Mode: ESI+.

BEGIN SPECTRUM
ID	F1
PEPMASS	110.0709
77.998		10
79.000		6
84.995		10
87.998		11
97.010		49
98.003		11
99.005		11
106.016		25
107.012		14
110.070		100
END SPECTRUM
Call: Ion C5H8N3+, likely [M+H]+ of C5H7N3; structure open. It comes off at 9.8 min.

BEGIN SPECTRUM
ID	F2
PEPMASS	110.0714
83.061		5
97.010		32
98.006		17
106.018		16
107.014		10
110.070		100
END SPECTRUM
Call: Ion C5H8N3+, likely [M+H]+ of C5H7N3; structure open. It comes off at 9.9 min.

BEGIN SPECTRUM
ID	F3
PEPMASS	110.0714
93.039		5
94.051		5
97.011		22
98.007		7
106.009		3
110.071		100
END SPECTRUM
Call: The ion is C5H8N3+. This scan alone may not settle the call. It comes off at 9.9 min.

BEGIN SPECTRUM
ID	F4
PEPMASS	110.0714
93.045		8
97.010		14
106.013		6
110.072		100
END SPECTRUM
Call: Ion C5H8N3+, likely [M+H]+ of C5H7N3; structure open. It comes off at 9.9 min.

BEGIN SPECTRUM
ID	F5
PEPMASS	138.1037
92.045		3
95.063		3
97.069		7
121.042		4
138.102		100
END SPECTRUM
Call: Tentative composition C7H12N3+. This scan alone may not settle the call. It comes off at 9.9 min.

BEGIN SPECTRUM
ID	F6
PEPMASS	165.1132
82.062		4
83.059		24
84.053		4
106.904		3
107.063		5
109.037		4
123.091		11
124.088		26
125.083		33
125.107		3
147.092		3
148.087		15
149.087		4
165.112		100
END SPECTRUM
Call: The ion is C8H13N4+. This scan alone may not settle the call. It comes off at 10.0 min.

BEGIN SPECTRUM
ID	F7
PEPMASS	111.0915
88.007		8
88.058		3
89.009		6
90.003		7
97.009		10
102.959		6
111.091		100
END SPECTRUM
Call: Tentative composition C6H11N2+. It comes off at 10.0 min.

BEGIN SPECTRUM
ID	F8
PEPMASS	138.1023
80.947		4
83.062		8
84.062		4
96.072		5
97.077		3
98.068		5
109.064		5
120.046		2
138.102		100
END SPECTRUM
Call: The ion is C7H12N3+. It comes off at 10.0 min.

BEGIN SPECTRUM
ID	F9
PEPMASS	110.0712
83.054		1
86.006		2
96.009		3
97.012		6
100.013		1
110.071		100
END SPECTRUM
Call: Ion C5H8N3+, likely [M+H]+ of C5H7N3; structure open. It comes off at 10.0 min.

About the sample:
Organism listed for the study: Homo sapiens
Instrument: maXis
Extract: SPE, 100% methanol elution
Strain: Enterococcus faecium ERV165
Material: culture supernatant
Method: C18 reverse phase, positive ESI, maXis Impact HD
Setting: anaerobic
Medium: tryptic soy broth
Dataset: HMP cultures full set
